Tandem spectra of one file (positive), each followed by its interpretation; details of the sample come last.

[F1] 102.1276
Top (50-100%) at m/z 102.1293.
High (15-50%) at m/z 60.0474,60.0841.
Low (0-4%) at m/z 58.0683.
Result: Best ion formula, uncertain: C6H16N+. Observed at 3.1 min.

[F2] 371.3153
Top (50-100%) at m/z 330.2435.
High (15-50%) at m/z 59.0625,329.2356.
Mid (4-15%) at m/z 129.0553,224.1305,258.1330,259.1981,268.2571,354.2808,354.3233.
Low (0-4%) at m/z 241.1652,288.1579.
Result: Best ion formula, uncertain: C22H43O4+. A better scan would help confirm this. Observed at 3.1 min.

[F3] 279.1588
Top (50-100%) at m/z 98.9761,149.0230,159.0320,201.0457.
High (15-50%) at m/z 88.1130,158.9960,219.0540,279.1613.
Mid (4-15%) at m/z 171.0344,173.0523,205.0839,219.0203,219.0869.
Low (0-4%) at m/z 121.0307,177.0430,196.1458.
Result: Reads as calcium adduct ion (CaC10H27N2O4+). Observed at 3.4 min.

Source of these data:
Run type: pooled QC
Method: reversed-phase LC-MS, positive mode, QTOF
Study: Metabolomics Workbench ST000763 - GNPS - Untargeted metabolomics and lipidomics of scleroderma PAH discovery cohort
